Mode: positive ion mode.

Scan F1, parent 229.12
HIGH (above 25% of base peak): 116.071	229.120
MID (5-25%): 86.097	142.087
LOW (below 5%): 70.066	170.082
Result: By mass alone: 142.087 C7H12NO2+, 116.071 C5H10NO2+, 86.097 C5H12N+, 70.066 C4H8N+. Commonly read as 86.097 (leucine or isoleucine immonium), though other structures fit. Retention 6.0 min.

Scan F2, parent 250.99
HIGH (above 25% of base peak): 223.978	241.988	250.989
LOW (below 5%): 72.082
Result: Likely inorganic or metal-containing ion. Retention 6.0 min.

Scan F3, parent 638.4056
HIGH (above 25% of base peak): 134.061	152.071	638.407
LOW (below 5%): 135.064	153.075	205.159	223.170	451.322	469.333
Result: Unknown. Retention 6.0 min.

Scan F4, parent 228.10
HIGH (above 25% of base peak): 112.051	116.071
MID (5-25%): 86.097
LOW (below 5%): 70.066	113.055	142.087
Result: By mass alone: 116.071 C5H10NO2+, 86.097 C5H12N+. Commonly read as 86.097 (leucine or isoleucine immonium), though other structures fit. Retention 6.1 min.

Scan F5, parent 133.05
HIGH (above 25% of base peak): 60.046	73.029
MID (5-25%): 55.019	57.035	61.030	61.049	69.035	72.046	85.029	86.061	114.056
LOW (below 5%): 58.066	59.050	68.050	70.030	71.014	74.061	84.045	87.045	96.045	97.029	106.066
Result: By mass alone: 85.029 C4H5O2+, 73.029 C3H5O2+, 72.046 C3H6NO+, 69.035 C4H5O+, 61.030 C2H5O2+. Retention 6.1 min.

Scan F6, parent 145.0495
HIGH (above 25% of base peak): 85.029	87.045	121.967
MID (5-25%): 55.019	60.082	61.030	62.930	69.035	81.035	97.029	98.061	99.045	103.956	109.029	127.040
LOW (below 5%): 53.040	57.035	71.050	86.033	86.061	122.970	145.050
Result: By mass alone: 127.040 C6H7O3+, 99.045 C5H7O2+, 97.029 C5H5O2+, 87.045 C4H7O2+, 85.029 C4H5O2+, 81.035 C5H5O+, 69.035 C4H5O+. Commonly read as 85.029 (the acylcarnitine marker), though other structures fit. Retention 6.1 min.

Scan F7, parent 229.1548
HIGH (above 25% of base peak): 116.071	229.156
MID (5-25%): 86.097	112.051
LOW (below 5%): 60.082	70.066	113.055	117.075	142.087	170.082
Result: By mass alone: 116.071 C5H10NO2+, 86.097 C5H12N+, 70.066 C4H8N+. Commonly read as 86.097 (leucine or isoleucine immonium), though other structures fit. Retention 6.1 min.

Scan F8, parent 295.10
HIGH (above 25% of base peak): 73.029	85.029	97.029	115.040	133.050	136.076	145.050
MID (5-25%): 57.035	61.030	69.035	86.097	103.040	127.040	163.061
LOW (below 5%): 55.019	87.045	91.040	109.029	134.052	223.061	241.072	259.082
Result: By mass alone: 127.040 C6H7O3+, 115.040 C5H7O3+, 103.040 C4H7O3+, 97.029 C5H5O2+, 86.097 C5H12N+, 85.029 C4H5O2+, 73.029 C3H5O2+, 69.035 C4H5O+, 61.030 C2H5O2+. Retention 6.2 min.

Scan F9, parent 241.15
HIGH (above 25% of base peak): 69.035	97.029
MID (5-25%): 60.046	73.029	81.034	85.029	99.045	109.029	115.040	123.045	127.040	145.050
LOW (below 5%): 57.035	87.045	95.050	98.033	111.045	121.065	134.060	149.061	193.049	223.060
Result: By mass alone: 60.046 C2H6NO+. Retention 6.2 min.

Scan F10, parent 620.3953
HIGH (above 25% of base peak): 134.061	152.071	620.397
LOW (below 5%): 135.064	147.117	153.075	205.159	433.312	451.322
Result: Unknown. Retention 6.3 min.

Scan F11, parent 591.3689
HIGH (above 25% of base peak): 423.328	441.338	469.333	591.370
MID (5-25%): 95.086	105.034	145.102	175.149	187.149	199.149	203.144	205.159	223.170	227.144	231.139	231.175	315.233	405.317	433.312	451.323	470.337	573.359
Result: By mass alone: 145.102 C11H13+, 95.086 C7H11+. Retention 6.3 min.

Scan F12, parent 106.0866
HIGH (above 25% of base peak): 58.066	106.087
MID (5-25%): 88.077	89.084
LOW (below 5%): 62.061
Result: By mass alone: 88.077 C4H10NO+. Retention 6.3 min.

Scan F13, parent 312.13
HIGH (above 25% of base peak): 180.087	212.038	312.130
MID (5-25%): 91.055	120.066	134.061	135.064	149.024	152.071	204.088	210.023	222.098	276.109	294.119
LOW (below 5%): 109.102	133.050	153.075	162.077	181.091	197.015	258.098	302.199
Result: By mass alone: 120.066 C4H10NO3+, 91.055 C7H7+. Commonly read as 91.055 (benzyl or tropylium), though other structures fit. Retention 6.3 min.

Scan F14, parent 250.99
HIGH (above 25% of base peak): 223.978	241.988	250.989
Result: Likely inorganic or metal-containing ion. Retention 6.3 min.

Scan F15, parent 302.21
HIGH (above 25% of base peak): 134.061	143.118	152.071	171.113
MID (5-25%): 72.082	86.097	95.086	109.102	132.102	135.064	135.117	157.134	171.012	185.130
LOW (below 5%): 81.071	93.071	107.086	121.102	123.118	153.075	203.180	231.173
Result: By mass alone: 135.117 C10H15+, 132.102 C6H14NO2+, 109.102 C8H13+, 95.086 C7H11+, 86.097 C5H12N+, 72.082 C4H10N+. Retention 6.3 min.

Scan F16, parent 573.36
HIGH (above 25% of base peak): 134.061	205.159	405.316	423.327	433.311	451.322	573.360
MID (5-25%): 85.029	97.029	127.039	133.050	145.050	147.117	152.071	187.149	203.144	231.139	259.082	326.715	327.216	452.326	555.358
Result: By mass alone: 147.117 C11H15+, 97.029 C5H5O2+, 85.029 C4H5O2+. Retention 6.3 min.

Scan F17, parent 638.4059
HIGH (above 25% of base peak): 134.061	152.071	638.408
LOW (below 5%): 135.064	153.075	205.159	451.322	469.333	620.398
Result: Not annotated. Retention 6.4 min.

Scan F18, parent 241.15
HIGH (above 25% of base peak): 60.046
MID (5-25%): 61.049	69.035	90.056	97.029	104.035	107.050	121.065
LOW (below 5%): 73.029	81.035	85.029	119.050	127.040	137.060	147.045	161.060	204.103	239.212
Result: By mass alone: 90.056 C3H8NO2+. Retention 6.4 min.

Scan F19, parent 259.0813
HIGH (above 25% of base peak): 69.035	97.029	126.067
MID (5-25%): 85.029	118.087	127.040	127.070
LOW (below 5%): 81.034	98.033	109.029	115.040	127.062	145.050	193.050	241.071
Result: By mass alone: 127.040 C6H7O3+, 97.029 C5H5O2+, 85.029 C4H5O2+, 69.035 C4H5O+. Retention 6.4 min.

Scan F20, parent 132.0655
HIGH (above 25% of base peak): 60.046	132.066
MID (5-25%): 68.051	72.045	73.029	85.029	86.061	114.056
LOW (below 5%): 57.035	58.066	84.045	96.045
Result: By mass alone: 114.056 C5H8NO2+, 86.061 C4H8NO+, 85.029 C4H5O2+, 73.029 C3H5O2+, 72.045 C3H6NO+, 68.051 C4H6N+. Retention 6.5 min.

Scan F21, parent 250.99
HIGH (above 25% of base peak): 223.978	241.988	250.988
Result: Likely inorganic or metal-containing ion. Retention 6.5 min.

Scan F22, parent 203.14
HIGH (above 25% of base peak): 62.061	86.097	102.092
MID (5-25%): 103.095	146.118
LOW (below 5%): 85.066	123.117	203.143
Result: By mass alone: 102.092 C5H12NO+, 86.097 C5H12N+, 62.061 C2H8NO+. Commonly read as 86.097 (leucine or isoleucine immonium), though other structures fit. Retention 6.6 min.

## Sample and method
Species: Avena barbata
Mass spectrometer: Q Exactive
Study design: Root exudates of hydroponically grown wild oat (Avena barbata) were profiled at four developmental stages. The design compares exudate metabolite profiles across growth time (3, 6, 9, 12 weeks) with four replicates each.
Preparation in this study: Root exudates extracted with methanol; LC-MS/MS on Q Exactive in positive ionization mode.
Method: positive mode, MS/MS, Q Exactive
Setting: hydroponic culture
Extract: methanol
Material: root exudate
Time: 9 weeks
Study: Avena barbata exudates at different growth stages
Tags: Plant exudates, LCMS, Avena
Accession: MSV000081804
